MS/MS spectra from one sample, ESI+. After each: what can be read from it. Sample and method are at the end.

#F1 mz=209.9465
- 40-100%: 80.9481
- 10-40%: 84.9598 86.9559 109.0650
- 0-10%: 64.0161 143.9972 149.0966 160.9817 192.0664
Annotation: Likely inorganic or metal-containing ion. This scan alone may not settle the call. Retention time: 8.3 min.

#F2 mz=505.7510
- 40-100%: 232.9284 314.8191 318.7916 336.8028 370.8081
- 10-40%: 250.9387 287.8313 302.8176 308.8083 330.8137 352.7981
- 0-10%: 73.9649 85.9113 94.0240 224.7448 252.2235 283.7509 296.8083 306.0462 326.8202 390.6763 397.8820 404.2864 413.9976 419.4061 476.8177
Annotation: Likely inorganic or metal-containing ion. Retention time: 7.9 min.

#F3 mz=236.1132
- 40-100%: 159.0654 [C7H11O4+ (loss of C2H7NO2)]
- 10-40%: 57.0340 [C3H5O+ (loss of C6H13NO5)] 90.9767
- 0-10%: 117.0550 [C5H9O3+ (loss of C4H9NO3)] 160.0688 172.9781 213.9236
Annotation: Likely triacetin, CC(=O)OCC(COC(C)=O)OC(C)=O or a close isomer (C9H14O6, [M+NH4]+). Retention time: 8.9 min.
Candidates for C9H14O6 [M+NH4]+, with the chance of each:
triacetin, CC(=O)OCC(COC(C)=O)OC(C)=O, p=45%
not listed, p=55%

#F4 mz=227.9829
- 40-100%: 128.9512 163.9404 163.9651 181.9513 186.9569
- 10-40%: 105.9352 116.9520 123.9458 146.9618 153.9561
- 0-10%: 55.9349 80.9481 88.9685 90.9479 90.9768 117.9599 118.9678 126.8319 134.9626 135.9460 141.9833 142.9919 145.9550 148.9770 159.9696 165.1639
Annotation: Likely inorganic or metal-containing ion. Retention time: 8.7 min.

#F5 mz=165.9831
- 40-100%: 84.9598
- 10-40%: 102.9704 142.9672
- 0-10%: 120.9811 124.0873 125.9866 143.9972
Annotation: Likely inorganic or metal-containing ion. Retention time: 7.8 min.

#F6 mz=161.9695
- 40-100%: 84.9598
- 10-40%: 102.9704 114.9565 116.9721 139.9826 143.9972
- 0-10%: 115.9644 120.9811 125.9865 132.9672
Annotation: Likely inorganic or metal-containing ion. Retention time: 8.5 min.

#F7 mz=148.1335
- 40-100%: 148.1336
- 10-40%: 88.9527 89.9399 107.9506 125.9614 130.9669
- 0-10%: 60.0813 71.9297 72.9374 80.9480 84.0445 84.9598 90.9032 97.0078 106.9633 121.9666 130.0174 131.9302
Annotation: Tentative composition C7H18NO2+. Retention time: 8.4 min.

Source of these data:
Organism or sample type: Mus musculus
Instrument: Q Exactive
Sample: time: 10 weeks; material: blood plasma
Dataset: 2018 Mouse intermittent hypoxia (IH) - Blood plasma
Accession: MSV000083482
